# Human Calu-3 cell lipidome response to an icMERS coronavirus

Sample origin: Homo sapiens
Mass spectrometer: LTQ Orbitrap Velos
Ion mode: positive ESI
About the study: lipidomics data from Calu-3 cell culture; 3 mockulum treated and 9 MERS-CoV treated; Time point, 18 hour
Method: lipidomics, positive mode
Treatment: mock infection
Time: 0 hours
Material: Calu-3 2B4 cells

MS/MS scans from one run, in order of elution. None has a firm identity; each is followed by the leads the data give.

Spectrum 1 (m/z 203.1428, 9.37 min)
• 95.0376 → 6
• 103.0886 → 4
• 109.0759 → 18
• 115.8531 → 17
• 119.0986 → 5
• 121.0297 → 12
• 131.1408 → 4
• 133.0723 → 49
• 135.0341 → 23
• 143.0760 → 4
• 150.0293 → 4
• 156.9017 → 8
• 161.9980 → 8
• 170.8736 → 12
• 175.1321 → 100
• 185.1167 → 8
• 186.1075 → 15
Ion formula C14H19O+; adduct and structure open. This scan alone may not settle the call. Some main peaks are unassigned, so the spectrum may be mixed.

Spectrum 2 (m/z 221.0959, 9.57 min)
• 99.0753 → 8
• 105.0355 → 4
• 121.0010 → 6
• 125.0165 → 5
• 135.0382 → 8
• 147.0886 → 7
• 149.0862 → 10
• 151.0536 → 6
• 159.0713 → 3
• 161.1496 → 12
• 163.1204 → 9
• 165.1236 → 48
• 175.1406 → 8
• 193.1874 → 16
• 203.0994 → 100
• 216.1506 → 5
Ion formula C16H13O+; adduct and structure open. This scan alone may not settle the call. Some main peaks are unassigned, so the spectrum may be mixed.

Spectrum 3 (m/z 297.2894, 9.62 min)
• 98.0961 → 6 C6H12N+
• 99.0913 → 65 C5H11N2+
• 105.0332 → 7
• 112.0754 → 3 C6H10NO+
• 123.1167 → 13 C9H15+
• 140.1433 → 60 C9H18N+
• 147.0804 → 4
• 155.1542 → 9 C9H19N2+
• 158.1540 → 3
• 169.1336 → 4 C9H17N2O+
• 175.0753 → 3
• 183.1490 → 4 C10H19N2O+
• 224.2008 → 6 C14H26NO+
• 297.2896 → 100 C18H37N2O+ (precursor)
Ion C18H37N2O+, likely [M+H]+ of C18H36N2O; structure open.
Possible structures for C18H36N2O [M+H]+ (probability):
  N-(2,2,6,6-tetramethylpiperidin-4-yl)nonanamide, CCCCCCCCC(=O)NC1CC(C)(C)NC(C)(C)C1 (0.16)
  CC1(C)CC(OC2CC(C)(C)NC(C)(C)C2)CC(C)(C)N1 (0.14)
  CC1(C)CCCC(C)(C)N1N1C(C)(C)CC(O)CC1(C)C (0.10)
  something else (0.60)

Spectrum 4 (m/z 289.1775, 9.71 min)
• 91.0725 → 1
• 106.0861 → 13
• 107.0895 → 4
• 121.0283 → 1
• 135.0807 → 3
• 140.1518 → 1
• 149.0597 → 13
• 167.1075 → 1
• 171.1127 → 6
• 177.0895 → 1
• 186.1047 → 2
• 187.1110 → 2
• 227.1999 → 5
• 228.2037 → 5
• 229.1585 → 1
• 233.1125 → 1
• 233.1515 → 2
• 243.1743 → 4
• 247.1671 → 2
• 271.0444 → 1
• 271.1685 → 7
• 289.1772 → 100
Mass differences fit C2H2O to 247.1671. Small ions: 171.1127 C8H15N2O2+, 135.0807 C9H11O+, 106.0861 C4H12NO2+. No confident formula. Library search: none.

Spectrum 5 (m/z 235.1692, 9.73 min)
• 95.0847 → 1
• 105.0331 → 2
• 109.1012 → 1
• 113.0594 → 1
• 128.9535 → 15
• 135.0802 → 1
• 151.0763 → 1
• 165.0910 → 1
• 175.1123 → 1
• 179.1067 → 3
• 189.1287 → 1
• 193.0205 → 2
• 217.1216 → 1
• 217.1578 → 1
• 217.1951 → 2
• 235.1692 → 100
Ion C15H23O2+, likely [M+H]+ of C15H22O2; structure open.

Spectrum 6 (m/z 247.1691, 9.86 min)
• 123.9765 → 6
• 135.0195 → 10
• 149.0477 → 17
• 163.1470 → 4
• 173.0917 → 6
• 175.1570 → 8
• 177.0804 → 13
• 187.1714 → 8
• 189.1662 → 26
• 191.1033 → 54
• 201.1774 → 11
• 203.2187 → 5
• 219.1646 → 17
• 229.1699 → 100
Ion formula C16H23O2+; adduct and structure open. This scan alone may not settle the call. Some main peaks are unassigned, so the spectrum may be mixed.

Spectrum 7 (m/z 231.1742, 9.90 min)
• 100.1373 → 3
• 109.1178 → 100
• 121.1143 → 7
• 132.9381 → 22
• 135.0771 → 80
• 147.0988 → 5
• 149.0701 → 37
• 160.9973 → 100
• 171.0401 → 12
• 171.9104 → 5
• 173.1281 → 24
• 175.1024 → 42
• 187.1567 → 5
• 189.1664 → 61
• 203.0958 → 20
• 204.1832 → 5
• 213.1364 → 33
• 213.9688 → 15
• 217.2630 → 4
Ion formula C16H23O+; adduct and structure open. This scan alone may not settle the call. Some main peaks are unassigned, so the spectrum may be mixed.

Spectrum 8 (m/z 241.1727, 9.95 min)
• 90.0811 → 1
• 95.0851 → 2 C7H11+
• 95.0949 → 1
• 100.1118 → 21 C6H14N+ (piece *NC1CCCCC1)
• 109.1010 → 2 C8H13+
• 121.1013 → 1 C9H13+
• 123.1167 → 2 C9H15+
• 135.1175 → 1 C10H15+
• 142.0671 → 1
• 144.0739 → 1
• 149.0592 → 1
• 149.1322 → 1 C11H17+
• 155.1040 → 1
• 163.1479 → 1 C12H19+
• 175.2169 → 1
• 199.1103 → 1
• 205.1953 → 2
• 213.1264 → 2
• 223.1109 → 1
• 223.1457 → 1
• 241.1734 → 100 C13H25N2S+ (precursor)
[M+H]+ of C13H24N2S, probably N,N'-Dicyclohexylthiourea, S=C(NC1CCCCC1)NC1CCCCC1. Class: Thioureas.
Possible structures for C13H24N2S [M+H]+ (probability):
  N,N'-Dicyclohexylthiourea, S=C(NC1CCCCC1)NC1CCCCC1 (0.71)
  something else (0.29)

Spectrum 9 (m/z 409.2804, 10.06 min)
• 128.9536 → 25
• 140.1069 → 100 C8H14NO+
• 162.9273 → 12
• 345.7065 → 13
• 357.2762 → 17
Tentative composition C21H37N4O4+.

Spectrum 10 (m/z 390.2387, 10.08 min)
• 222.1249 → 3
• 306.1811 → 100 C16H24N3O3+
• 333.1923 → 11 C19H27NO4+•
• 390.2392 → 28 C21H32N3O4+ (precursor)
Ion C21H32N3O4+, likely [M+H]+ of C21H31N3O4; structure open.

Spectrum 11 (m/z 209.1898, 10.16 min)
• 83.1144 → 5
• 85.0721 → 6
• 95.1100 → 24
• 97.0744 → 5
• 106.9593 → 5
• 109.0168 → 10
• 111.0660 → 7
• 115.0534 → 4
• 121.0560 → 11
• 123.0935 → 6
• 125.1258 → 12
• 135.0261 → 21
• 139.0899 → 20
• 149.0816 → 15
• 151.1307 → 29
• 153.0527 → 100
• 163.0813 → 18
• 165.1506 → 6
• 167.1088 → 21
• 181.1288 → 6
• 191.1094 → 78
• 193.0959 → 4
Ion formula C14H25O+; adduct and structure open. This scan alone may not settle the call. Some main peaks are unassigned, so the spectrum may be mixed.

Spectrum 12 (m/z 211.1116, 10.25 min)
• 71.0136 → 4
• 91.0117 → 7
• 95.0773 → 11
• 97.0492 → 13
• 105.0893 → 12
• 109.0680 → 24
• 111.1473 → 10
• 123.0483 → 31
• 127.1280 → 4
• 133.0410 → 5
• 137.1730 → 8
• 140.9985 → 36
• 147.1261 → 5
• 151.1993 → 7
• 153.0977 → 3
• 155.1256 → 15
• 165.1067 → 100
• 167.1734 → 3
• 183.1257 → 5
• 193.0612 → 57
Ion formula C15H15O+; adduct and structure open. This scan alone may not settle the call. Some main peaks are unassigned, so the spectrum may be mixed.

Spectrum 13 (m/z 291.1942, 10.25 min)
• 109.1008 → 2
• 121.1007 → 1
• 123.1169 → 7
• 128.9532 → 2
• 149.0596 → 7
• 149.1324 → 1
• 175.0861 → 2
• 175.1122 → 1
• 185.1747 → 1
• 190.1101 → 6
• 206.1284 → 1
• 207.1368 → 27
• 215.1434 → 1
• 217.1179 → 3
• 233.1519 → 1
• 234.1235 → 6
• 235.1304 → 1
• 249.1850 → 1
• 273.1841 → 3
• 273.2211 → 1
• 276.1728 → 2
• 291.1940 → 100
Mass differences fit H2O to 273.1841. Small ions: 123.1169 C9H15+, 121.1007 C9H13+, 109.1008 C8H13+. No confident formula. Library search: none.

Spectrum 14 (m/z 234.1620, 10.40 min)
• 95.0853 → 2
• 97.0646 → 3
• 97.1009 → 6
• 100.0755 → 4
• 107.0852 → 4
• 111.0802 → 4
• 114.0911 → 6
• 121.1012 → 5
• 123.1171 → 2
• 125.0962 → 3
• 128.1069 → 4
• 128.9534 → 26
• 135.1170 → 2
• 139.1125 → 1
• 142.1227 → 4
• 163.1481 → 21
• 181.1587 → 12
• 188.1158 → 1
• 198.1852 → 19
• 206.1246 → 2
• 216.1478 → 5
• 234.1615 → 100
Tentative composition C12H25ClNO+. This scan alone may not settle the call.

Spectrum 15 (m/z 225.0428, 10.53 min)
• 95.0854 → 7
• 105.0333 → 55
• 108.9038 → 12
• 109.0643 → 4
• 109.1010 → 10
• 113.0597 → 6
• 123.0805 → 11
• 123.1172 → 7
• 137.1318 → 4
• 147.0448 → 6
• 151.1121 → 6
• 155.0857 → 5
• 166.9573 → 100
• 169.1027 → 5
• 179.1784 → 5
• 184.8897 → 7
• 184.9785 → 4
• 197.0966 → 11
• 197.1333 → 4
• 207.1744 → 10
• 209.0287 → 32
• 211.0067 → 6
Small ions: 113.0597 C6H9O2+. No confident formula. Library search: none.

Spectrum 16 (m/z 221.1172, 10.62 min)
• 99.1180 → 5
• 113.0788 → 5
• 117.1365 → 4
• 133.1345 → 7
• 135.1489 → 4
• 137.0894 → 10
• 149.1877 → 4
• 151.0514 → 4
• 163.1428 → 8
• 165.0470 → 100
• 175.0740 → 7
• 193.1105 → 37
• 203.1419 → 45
Ion formula C13H17O3+; adduct and structure open. This scan alone may not settle the call. Some main peaks are unassigned, so the spectrum may be mixed.

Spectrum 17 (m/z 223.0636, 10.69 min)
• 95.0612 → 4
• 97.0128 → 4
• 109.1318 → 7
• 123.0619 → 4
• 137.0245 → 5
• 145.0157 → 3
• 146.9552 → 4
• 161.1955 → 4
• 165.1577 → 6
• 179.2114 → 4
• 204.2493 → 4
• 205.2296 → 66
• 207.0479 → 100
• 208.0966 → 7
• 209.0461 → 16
Likely siloxane background ion. This scan alone may not settle the call.

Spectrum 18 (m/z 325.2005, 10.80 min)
• 105.0341 → 9 C7H5O+
• 105.0696 → 5 C8H9+
• 128.9535 → 7
• 203.9672 → 3
• 205.1013 → 11
• 209.1169 → 23 C12H17O3+
• 221.0968 → 7
• 237.1120 → 100 C13H17O4+
• 251.1236 → 4
• 265.1779 → 5
• 269.1385 → 32 C14H21O5+
• 293.1749 → 13 C17H25O4+
Ion C18H29O5+, likely [M+H]+ of C18H28O5; structure open.

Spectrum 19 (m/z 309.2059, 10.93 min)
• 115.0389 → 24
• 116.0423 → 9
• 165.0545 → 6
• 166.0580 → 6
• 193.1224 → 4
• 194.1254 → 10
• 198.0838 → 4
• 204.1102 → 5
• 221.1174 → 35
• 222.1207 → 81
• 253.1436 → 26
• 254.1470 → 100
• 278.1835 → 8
Ion formula C18H29O4+; adduct and structure open. This scan alone may not settle the call. Some main peaks are unassigned, so the spectrum may be mixed.

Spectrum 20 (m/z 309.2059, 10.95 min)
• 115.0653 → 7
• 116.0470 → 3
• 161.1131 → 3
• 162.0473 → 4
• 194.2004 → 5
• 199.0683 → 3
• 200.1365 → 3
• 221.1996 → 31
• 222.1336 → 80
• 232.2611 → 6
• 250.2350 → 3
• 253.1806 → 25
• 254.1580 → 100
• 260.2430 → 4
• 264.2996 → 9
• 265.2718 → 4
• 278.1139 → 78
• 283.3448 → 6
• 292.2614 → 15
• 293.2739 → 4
Ion formula C18H29O4+; adduct and structure open. This scan alone may not settle the call. Some main peaks are unassigned, so the spectrum may be mixed.

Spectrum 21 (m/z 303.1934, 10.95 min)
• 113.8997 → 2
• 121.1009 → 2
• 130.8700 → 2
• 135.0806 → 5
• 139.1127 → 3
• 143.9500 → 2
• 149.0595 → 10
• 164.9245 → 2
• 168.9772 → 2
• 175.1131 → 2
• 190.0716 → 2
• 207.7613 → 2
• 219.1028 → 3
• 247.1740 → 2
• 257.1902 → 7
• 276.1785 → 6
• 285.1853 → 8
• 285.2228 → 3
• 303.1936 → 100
Small ions: 135.0806 C9H11O+, 121.1009 C9H13+. No confident formula. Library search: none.

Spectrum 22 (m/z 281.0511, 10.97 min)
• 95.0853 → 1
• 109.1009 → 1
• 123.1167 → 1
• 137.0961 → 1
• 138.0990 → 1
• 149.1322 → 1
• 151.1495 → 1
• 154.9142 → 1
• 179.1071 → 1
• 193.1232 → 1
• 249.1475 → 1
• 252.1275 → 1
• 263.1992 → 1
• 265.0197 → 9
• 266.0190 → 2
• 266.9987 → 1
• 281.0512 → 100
No confident formula. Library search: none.
